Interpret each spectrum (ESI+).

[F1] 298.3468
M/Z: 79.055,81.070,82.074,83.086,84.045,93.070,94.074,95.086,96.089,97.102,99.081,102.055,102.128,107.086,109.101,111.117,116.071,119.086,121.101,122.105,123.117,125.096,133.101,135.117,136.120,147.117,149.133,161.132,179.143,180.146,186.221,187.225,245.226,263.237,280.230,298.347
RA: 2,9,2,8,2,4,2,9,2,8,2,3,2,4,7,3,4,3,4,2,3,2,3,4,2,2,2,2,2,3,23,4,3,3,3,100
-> Composition C20H44N+; not identified further. A better scan would help confirm this. tR 314 s.

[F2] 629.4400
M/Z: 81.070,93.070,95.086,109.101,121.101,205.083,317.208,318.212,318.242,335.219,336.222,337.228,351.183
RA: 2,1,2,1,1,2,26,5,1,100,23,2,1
ann: -,-,-,-,-,-,C18H30NaO3+,-,-,C18H32NaO4+,-,-,-
-> Ion C36H62NaO7+, likely [M+Na]+ of C36H62O7; structure open. tR 316 s.

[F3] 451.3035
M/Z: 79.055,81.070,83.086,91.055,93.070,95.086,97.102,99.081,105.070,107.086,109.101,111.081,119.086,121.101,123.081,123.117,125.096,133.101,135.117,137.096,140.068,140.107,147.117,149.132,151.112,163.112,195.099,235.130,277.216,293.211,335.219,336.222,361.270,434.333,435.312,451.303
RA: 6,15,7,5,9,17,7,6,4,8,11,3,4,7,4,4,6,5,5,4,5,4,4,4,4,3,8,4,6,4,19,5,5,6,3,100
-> Small ions: 149.132 C11H17+, 147.117 C11H15+, 123.117 C9H15+, 123.081 C8H11O+, 119.086 C9H11+, 111.081 C7H11O+, 109.101 C8H13+, 107.086 C8H11+, 105.070 C8H9+, 99.081 C6H11O+, 97.102 C7H13+, 95.086 C7H11+, 93.070 C7H9+, 91.055 C7H7+, 83.086 C6H11+, 81.070 C6H9+, 79.055 C6H7+. No formula scored well. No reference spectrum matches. tR 317 s.

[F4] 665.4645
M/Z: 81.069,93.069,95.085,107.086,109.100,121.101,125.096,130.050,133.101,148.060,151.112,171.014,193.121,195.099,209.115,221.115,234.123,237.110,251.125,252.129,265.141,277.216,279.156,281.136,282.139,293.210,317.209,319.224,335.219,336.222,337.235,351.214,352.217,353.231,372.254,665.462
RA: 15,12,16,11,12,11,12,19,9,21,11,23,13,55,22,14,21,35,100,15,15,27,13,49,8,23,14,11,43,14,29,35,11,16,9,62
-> Small ions: 151.112 C10H15O+, 130.050 C5H8NO3+, 107.086 C8H11+. No formula scored well. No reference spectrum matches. tR 318 s.

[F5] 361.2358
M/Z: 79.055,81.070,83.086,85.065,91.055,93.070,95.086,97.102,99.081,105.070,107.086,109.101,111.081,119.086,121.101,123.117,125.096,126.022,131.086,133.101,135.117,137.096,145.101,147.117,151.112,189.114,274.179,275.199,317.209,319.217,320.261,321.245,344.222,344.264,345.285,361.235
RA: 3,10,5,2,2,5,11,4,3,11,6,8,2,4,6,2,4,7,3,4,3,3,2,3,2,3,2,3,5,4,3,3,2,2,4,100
ann: C6H7+,C6H9+,C6H11+,C5H9O+,C7H7+,C7H9+,C7H11+,C7H13+,C6H11O+,C8H9+,C8H11+,C8H13+,C7H11O+,C9H11+,-,C9H15+,-,-,C10H11+,-,-,C9H13O+,C11H13+,C11H15+,C10H15O+,-,-,C16H28NaO2+ (loss of C4H6O2),C18H30NaO3+ (loss of C2H4O),-,-,-,-,-,-,precursor
-> Ion formula probably C20H34NaO4+. A better scan would help confirm this. tR 318 s.

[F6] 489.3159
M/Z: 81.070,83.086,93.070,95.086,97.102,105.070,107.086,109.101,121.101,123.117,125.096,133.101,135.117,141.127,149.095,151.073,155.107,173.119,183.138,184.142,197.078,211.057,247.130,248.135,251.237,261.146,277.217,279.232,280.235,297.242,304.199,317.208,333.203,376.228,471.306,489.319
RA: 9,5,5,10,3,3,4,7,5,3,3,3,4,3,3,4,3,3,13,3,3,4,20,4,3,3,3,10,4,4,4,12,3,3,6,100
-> Mass differences fit H2O to 471.306. Small ions: 123.117 C9H15+, 109.101 C8H13+, 107.086 C8H11+, 105.070 C8H9+, 97.102 C7H13+, 95.086 C7H11+, 93.070 C7H9+, 83.086 C6H11+, 81.070 C6H9+. No formula scored well. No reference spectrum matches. tR 319 s.

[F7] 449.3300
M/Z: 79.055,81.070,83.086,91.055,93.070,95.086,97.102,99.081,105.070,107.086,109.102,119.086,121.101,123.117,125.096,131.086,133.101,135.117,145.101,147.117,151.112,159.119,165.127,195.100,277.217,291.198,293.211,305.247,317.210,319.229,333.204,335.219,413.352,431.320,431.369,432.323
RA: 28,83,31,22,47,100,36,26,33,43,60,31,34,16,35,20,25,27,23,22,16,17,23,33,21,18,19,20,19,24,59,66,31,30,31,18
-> Mass differences fit H2O to 431.320. Small ions: 147.117 C11H15+, 145.101 C11H13+, 131.086 C10H11+, 123.117 C9H15+, 119.086 C9H11+, 109.102 C8H13+, 107.086 C8H11+, 105.070 C8H9+, 99.081 C6H11O+, 97.102 C7H13+, 95.086 C7H11+, 93.070 C7H9+, 91.055 C7H7+, 83.086 C6H11+, 81.070 C6H9+, 79.055 C6H7+. No formula scored well. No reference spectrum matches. tR 319 s.

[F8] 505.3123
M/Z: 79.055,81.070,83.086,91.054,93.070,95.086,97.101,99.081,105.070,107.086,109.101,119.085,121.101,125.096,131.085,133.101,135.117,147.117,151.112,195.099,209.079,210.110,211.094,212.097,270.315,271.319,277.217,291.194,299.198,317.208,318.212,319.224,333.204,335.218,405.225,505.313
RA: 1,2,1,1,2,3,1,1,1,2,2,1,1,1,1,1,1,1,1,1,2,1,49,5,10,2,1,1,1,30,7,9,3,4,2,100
ann: -,C6H9+,-,-,-,C7H11+,-,-,-,-,-,-,-,-,-,-,-,-,-,-,-,-,C9H16NaO4+,-,-,-,-,-,-,C18H30NaO3+,-,C18H32NaO3+,C18H30NaO4+,-,-,precursor
-> Ion C27H46NaO7+, likely [M+Na]+ of C27H46O7; structure open. tR 319 s.

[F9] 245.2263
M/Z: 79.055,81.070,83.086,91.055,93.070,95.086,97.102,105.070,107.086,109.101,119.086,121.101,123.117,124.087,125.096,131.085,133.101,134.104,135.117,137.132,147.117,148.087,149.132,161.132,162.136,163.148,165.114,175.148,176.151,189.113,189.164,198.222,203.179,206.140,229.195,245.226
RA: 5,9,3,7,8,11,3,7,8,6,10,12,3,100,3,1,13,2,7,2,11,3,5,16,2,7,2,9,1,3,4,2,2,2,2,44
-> Composition C18H29+; not identified further. tR 320 s.

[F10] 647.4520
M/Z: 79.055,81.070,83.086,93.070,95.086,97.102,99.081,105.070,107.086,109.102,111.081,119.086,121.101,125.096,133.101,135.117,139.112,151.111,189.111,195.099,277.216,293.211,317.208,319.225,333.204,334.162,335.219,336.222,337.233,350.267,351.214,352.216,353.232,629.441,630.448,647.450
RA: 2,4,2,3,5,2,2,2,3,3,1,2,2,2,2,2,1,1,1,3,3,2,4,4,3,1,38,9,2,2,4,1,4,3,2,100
ann: C6H7+,C6H9+,C6H11+,C7H9+,C7H11+,C7H13+,C6H11O+,C8H9+,C8H11+,C8H13+,-,C9H11+,-,-,-,-,-,-,-,C9H16NaO3+,C18H29O2+,C18H29O3+,C18H30NaO3+,C18H32NaO3+,C18H30NaO4+,-,C18H32NaO4+,-,-,-,C18H32NaO5+,-,-,C36H62NaO7+ (loss of H2O),-,precursor
-> Ion formula probably C36H64NaO8+. A better scan would help confirm this. tR 320 s.

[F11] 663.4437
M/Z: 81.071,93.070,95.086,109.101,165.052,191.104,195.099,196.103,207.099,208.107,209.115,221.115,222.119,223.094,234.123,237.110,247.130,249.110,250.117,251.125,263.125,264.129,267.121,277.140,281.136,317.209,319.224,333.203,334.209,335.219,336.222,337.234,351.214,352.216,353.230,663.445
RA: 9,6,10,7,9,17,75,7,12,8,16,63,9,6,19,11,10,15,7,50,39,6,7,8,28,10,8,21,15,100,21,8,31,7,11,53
ann: C6H9+,C7H9+,C7H11+,C8H13+,C7H10NaO3+,C10H16NaO2+,C9H16NaO3+,-,C10H16NaO3+,-,C10H18NaO3+,C11H18NaO3+,-,C10H16NaO4+,-,C11H18NaO4+,C13H20NaO3+,C12H18NaO4+,-,C12H20NaO4+,C13H20NaO4+,-,C12H20NaO5+,-,C13H22NaO5+,C18H30NaO3+,C18H32NaO3+,C18H30NaO4+,-,C18H32NaO4+,-,-,C18H32NaO5+,-,C18H34NaO5+,precursor
-> Ion C36H64NaO9+, likely [M+Na]+ of C36H64O9; structure open. tR 323 s.

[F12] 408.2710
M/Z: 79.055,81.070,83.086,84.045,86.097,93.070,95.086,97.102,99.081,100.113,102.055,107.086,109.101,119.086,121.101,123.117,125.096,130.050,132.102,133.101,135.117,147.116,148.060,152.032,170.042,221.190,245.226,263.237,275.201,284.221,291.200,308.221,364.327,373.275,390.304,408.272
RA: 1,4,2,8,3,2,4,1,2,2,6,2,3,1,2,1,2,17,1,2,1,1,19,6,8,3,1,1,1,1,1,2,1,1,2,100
ann: C6H7+,C6H9+,C6H11+,C4H6NO+,C5H12N+,C7H9+,C7H11+,C7H13+,C6H11O+,C6H14N+,C4H8NO2+,C8H11+,C8H13+,C9H11+,-,C9H15+,-,C5H8NO3+,C6H14NO2+,-,-,C11H15+,C5H10NO4+,C5H7NNaO3+,C5H9NNaO4+,C15H25O+,C18H29+,C18H31O+,C18H27O2+,C16H30NO3+,-,C16H31NNaO3+,-,-,-,precursor
-> Likely N-Palmitoyl glutamic acid, CCCCCCCCCCCCCCCC(=O)NC(CCC(=O)O)C(=O)O or a close isomer (C21H39NO5, [M+Na]+). Likely class: Carboxylic acids and derivatives. Another ion of the same compound would help confirm this. tR 324 s.

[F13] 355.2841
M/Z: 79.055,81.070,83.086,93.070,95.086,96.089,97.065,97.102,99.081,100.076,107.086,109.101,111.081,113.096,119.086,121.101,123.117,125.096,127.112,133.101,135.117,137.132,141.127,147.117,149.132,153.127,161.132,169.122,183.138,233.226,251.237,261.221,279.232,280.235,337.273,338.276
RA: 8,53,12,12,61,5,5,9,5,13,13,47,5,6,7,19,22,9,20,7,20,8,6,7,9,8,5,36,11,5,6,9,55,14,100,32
ann: C6H7+,C6H9+,C6H11+,C7H9+,C7H11+,-,C6H9O+,C7H13+,C6H11O+,-,C8H11+,C8H13+,C7H11O+,C7H13O+,C9H11+,-,C9H15+,-,C8H15O+,-,-,C10H17+,C9H17O+,C11H15+,C11H17+,C10H17O+,C12H17+,C10H17O2+,C11H19O2+,C17H29+,C17H31O+,C18H29O+ (loss of C3H10O3),C18H31O2+ (loss of C3H8O2),-,C21H37O3+ (loss of H2O),-
-> Tentatively the lipid FA 18:2;O ester of propylene glycol (C21H38O4, [M+H]+). tR 326 s.

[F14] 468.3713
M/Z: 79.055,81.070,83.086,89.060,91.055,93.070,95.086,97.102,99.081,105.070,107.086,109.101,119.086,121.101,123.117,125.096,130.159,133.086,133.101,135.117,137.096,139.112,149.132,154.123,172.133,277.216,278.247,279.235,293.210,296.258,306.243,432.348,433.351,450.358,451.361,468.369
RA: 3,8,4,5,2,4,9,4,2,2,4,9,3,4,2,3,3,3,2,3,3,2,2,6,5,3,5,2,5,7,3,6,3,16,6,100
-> Small ions: 149.132 C11H17+, 139.112 C9H15O+, 137.096 C9H13O+, 130.159 C8H20N+, 123.117 C9H15+, 119.086 C9H11+, 109.101 C8H13+, 107.086 C8H11+, 105.070 C8H9+, 99.081 C6H11O+, 97.102 C7H13+, 95.086 C7H11+, 93.070 C7H9+, 91.055 C7H7+, 89.060 C4H9O2+, 83.086 C6H11+, 81.070 C6H9+, 79.055 C6H7+. No formula scored well. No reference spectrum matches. tR 327 s.

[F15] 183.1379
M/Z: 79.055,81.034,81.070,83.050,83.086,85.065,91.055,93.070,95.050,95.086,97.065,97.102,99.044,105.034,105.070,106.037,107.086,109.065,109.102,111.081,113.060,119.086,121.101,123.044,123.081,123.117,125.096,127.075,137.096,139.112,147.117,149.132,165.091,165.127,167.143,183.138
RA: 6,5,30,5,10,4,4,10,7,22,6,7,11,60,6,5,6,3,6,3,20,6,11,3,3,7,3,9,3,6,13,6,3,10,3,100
ann: C6H7+,C5H5O+,C6H9+,C5H7O+,C6H11+,C5H9O+ (loss of C6H10O),C7H7+ (loss of C4H12O2),C7H9+ (loss of C4H10O2),C6H7O+ (loss of C5H12O),C7H11+ (loss of C4H8O2),C6H9O+ (loss of C5H10O),C7H13+ (loss of C4H6O2),C5H7O2+ (loss of C6H12),-,C8H9+ (loss of C3H10O2),-,C8H11+ (loss of C3H8O2),C7H9O+ (loss of C4H10O),C8H13+ (loss of C3H6O2),C7H11O+ (loss of C4H8O),C6H9O2+ (loss of C5H10),C9H11+ (loss of C2H8O2),-,-,C8H11O+ (loss of C3H8O),C9H15+ (loss of C2H4O2),-,C7H11O2+ (loss of C4H8),C9H13O+ (loss of C2H6O),C9H15O+ (loss of C2H4O),C11H15+ (loss of 2 H2O),-,-,C11H17O+ (loss of H2O),-,precursor
-> Composition C11H19O2+; not identified further. May be an in-source fragment. tR 328 s.

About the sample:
Source given for the study: Homo sapiens
Mass spectrometer: Q Exactive
Preparation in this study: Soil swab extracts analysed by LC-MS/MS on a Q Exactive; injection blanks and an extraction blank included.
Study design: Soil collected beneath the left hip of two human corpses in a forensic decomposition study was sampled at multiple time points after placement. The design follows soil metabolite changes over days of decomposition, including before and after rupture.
Sample metadata: setting: pine forest; material: soil beneath corpse left hip; treatment: corpse decomposition; time: 18 days since placement; health: post rupture
Project: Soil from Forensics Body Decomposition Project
Tags: Corpse, Swab, Decomposition
Repository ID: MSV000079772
